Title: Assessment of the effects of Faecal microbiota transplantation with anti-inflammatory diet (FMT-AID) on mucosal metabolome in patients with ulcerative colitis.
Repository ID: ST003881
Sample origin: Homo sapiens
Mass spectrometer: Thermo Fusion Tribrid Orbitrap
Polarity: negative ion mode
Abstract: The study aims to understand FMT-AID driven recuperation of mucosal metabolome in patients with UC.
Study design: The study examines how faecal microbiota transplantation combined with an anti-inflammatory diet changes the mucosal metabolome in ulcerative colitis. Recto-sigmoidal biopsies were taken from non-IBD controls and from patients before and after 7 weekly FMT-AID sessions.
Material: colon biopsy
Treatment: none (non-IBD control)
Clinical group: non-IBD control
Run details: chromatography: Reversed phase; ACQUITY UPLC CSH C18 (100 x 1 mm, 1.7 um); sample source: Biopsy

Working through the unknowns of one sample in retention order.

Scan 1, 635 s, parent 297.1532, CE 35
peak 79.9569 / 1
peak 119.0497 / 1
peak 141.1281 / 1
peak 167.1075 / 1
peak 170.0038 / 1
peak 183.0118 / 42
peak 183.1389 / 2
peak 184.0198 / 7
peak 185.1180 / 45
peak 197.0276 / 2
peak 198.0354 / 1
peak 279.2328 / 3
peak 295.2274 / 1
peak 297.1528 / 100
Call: Likely formula C16H26O3S ([M-H]-, ion C16H25O3S-). Likely class: Benzene and substituted derivatives. Confidence 0.80. The spectrum may be mixed.
Fragment ions: 297.1528 C16H25O3S- precursor; 197.0276 C9H9O3S- (loss of C7H16); 185.1180 C10H17O3- (loss of C6H8S); 184.0198 C8H8O3S-•; 183.0118 C8H7O3S- (loss of C8H18)
Structure candidates for C16H26O3S [M-H]-, most likely first: 4-decylbenzenesulfonic acid, CCCCCCCCCCc1ccc(S(=O)(=O)O)cc1: 0.35; 4-decan-3-ylbenzenesulfonic acid, CCCCCCCC(CC)c1ccc(S(=O)(=O)O)cc1: 0.05; other: 0.60

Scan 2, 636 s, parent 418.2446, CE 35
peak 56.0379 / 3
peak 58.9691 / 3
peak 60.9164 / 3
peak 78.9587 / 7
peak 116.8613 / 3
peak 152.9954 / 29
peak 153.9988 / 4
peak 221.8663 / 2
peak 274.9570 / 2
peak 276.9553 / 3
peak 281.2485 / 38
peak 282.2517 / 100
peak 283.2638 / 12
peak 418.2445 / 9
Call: Ion formula probably C21H38O6P-. What was isolated is the M+1 isotope of that ion.

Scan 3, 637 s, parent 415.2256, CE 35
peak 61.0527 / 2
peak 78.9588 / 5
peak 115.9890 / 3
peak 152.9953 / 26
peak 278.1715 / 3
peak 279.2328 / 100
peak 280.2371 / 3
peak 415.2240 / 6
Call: Tentatively CPA(18:2(9Z,12Z)/0:0), CCCCCC=CCC=CCCCCCCCC(=O)OCC1COP(=O)(O)O1 or a related isomer (C21H37O6P, [M-H]-). Confidence 0.69.
Fragment ions: 415.2240 C21H36O6P- precursor; 279.2328 C18H31O2- (loss of C3H5O4P); 152.9953 C3H6O5P-; 78.9588 O3P-
Structure candidates for C21H37O6P [M-H]-, most likely first: CPA(18:2(9Z,12Z)/0:0), CCCCCC=CCC=CCCCCCCCC(=O)OCC1COP(=O)(O)O1: 0.69; other: 0.31

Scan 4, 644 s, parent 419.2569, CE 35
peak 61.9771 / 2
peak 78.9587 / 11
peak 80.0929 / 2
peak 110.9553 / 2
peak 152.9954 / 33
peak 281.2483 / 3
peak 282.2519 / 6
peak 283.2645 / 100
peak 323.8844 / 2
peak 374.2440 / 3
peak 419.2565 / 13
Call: Tentatively CPA(18:0/0:0), CCCCCCCCCCCCCCCCCC(=O)OCC1COP(=O)(O)O1 or a related isomer (C21H41O6P, [M-H]-). Likely class: Glycerophospholipids. Confidence 0.58.
Fragment ions: 419.2565 C21H40O6P- precursor; 283.2645 C18H35O2- (loss of C3H5O4P); 152.9954 C3H6O5P-; 78.9587 O3P-
Structure candidates for C21H41O6P [M-H]-, most likely first: CPA(18:0/0:0), CCCCCCCCCCCCCCCCCC(=O)OCC1COP(=O)(O)O1: 0.58; other: 0.42

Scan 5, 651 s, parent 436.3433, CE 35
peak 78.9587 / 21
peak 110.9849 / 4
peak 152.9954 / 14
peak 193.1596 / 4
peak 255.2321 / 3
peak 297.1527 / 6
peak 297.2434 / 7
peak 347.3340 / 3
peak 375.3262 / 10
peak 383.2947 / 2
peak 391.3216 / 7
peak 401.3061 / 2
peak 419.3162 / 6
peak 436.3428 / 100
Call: Precursor loses NH3 to 419.3162, CH3NO to 391.3216.

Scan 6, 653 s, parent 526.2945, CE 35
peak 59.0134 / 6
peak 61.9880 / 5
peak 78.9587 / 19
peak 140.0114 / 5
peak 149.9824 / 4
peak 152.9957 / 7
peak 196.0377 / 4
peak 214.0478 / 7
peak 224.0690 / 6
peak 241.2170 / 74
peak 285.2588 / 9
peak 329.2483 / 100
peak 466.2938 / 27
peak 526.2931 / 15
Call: Tentatively the lipid LPE 22:5 (C27H46NO7P, [M-H]-). A better scan would help confirm this. Confidence 0.68. The spectrum may be mixed.
Fragment ions: 526.2931 C27H45NO7P- precursor; 329.2483 C22H33O2- (loss of C5H12NO5P); 285.2588 C21H33-; 241.2170 C15H29O2-; 224.0690 C7H15NO5P-; 214.0478 C5H13NO6P-; 152.9957 C3H6O5P-; 140.0114 C2H7NO4P-; 78.9587 O3P-; 59.0134 C2H3O2-

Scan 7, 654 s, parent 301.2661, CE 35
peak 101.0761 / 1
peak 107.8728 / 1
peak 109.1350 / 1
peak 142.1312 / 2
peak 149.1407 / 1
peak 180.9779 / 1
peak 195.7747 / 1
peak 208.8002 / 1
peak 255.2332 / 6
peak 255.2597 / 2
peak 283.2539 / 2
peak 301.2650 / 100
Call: Precursor loses H2O to 283.2539, CH2O2 to 255.2597.

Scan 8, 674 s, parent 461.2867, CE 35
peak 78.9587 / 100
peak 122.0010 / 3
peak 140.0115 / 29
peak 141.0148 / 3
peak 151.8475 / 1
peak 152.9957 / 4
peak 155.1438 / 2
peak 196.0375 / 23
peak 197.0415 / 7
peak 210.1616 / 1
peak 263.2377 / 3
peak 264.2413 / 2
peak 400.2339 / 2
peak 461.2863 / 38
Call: Tentatively the lipid LPE O-18:3 (C23H44NO6P, [M-H]-). What was isolated is the M+1 isotope of that ion. Confidence 0.56.

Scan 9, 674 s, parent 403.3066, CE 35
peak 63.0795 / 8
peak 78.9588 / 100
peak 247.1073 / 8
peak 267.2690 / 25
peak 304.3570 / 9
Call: Ion formula probably C22H43O6-. Some main peaks are unassigned, so the spectrum may be mixed.

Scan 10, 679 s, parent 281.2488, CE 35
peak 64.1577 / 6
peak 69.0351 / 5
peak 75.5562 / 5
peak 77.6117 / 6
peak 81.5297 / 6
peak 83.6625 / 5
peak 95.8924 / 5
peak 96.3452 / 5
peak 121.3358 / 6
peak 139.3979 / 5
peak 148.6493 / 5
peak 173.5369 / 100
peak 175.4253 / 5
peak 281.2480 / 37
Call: Ion formula probably C18H33O2-. A better scan would help confirm this. Some main peaks are unassigned, so the spectrum may be mixed.

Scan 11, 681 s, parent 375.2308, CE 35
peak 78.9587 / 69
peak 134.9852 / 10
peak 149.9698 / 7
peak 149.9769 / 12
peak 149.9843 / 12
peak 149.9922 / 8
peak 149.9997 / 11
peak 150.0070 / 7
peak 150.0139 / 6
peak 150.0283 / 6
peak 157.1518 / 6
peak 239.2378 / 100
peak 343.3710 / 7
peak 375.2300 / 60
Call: Tentative formulas, best first: C19H36O5P- 0.51. If right, neutral C19H37O5P, [M-H]-. If C19H36O5P-: fragment formulas: 239.2378 C16H31O-, 134.9852 C3H4O4P-, 78.9587 O3P-.

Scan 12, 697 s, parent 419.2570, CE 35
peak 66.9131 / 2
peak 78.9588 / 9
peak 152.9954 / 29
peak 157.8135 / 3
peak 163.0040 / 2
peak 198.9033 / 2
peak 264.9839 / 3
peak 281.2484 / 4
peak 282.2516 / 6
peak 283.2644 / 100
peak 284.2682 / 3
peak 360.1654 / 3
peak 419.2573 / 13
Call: Tentatively CPA(18:0/0:0), CCCCCCCCCCCCCCCCCC(=O)OCC1COP(=O)(O)O1 or a related isomer (C21H41O6P, [M-H]-). Likely class: Glycerophospholipids. Confidence 0.58.
Fragment ions: 419.2573 C21H40O6P- precursor; 283.2644 C18H35O2- (loss of C3H5O4P); 281.2484 C18H33O2- (loss of C3H7O4P); 152.9954 C3H6O5P-; 78.9588 O3P-
Structure candidates for C21H41O6P [M-H]-, most likely first: CPA(18:0/0:0), CCCCCCCCCCCCCCCCCC(=O)OCC1COP(=O)(O)O1: 0.58; other: 0.42

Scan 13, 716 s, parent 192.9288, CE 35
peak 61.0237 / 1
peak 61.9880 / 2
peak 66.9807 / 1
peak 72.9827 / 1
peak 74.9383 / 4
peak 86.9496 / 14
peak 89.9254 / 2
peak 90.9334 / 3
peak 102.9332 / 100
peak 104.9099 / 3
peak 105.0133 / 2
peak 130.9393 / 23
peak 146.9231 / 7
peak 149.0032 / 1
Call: Likely inorganic or metal-containing ion. Confidence 0.80.

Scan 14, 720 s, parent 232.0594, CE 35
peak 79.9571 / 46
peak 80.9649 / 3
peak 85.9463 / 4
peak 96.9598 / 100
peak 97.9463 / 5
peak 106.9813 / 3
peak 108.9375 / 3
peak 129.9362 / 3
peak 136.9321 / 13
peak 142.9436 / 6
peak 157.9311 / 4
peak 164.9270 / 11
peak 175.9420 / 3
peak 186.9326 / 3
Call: Likely multiply charged ion. This ion alone may not settle the call. Confidence 0.90.

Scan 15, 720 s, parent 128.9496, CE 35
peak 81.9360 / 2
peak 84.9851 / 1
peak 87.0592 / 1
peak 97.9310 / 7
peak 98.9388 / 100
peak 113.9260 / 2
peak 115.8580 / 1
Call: Likely inorganic or metal-containing ion. Confidence 0.80.

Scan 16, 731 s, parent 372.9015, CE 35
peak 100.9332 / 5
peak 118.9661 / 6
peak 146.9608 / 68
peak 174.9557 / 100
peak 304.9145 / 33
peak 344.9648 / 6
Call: Likely inorganic or metal-containing ion. Confidence 0.80.

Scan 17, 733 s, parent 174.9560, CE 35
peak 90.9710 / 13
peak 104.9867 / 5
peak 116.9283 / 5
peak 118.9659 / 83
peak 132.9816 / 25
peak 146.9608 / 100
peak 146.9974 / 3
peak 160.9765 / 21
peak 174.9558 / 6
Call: Reads as calcium adduct ion (CaC3H3O6-). Confidence 0.89.

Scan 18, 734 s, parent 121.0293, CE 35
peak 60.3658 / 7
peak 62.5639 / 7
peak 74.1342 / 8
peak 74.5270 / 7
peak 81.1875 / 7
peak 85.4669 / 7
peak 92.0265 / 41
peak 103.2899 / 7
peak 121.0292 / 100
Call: Ion formula C7H5O2-; adduct and structure open. A better scan would help confirm this.

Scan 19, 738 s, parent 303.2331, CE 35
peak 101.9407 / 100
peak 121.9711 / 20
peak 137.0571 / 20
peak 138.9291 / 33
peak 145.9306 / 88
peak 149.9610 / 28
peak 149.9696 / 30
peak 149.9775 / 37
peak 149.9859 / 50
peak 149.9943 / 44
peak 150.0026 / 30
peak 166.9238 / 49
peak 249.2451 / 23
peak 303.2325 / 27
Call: Ion formula C20H31O2-; adduct and structure open. A better scan would help confirm this. Some main peaks are unassigned, so the spectrum may be mixed.

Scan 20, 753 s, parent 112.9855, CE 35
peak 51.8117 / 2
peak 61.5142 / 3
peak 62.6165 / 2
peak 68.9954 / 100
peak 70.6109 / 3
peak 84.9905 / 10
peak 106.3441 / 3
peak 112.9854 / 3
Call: Likely Trifluoroacetic acid, O=C(O)C(F)(F)F (C2HF3O2, [M-H]-). Confidence 0.81.
Fragment ions: 112.9854 C2F3O2- precursor; 84.9905 CF3O- (loss of CO); 68.9954 CF3- (loss of CO2)
Structure candidates for C2HF3O2 [M-H]-, most likely first: Trifluoroacetic acid, O=C(O)C(F)(F)F: 0.81; other: 0.19

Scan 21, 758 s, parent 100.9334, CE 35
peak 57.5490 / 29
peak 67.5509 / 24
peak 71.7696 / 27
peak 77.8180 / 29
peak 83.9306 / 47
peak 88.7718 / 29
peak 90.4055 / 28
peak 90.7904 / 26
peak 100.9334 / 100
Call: Likely inorganic or metal-containing ion. A better scan would help confirm this. Confidence 0.78.

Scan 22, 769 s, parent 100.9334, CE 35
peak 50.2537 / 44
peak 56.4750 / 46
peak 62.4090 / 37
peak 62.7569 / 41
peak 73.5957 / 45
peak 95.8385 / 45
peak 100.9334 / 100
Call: Likely inorganic or metal-containing ion. A better scan would help confirm this. Confidence 0.78.

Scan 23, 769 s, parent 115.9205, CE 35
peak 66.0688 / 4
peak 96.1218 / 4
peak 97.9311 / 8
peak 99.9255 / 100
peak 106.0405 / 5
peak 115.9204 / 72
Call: Likely inorganic or metal-containing ion. Confidence 0.65.

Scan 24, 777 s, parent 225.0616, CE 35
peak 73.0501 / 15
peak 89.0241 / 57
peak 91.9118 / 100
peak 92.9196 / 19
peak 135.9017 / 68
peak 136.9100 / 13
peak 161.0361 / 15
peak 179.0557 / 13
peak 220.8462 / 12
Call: Ion formula probably C7H13O8-. Some main peaks are unassigned, so the spectrum may be mixed.

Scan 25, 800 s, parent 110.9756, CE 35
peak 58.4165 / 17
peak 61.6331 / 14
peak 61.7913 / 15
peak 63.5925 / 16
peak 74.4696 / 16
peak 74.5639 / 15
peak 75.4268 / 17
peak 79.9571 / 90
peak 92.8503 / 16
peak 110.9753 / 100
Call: Ion formula CH3O4S-; adduct and structure open. A better scan would help confirm this. The spectrum may be mixed.

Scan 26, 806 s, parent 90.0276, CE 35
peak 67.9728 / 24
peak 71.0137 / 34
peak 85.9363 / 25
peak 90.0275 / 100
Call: Ion formula probably C3H5O3-. What was isolated is the M+1 isotope of that ion.

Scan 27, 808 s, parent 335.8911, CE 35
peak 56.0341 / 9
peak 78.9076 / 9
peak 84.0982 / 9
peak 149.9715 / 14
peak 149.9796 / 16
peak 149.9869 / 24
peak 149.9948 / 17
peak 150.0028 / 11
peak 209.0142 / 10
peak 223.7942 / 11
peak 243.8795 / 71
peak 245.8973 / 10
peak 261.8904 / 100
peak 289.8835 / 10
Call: Likely inorganic or metal-containing ion. Confidence 0.80.

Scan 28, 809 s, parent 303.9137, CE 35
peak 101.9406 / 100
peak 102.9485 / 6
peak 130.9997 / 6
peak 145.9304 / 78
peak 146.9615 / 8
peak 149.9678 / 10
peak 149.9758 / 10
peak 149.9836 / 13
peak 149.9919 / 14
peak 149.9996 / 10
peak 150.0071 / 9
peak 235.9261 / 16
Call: Likely inorganic or metal-containing ion. Confidence 0.80.

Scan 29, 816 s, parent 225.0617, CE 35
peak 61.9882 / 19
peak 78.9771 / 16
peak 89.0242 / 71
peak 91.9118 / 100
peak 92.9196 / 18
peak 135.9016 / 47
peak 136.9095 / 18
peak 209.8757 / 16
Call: Ion formula probably C7H13O8-. Some main peaks are unassigned, so the spectrum may be mixed.
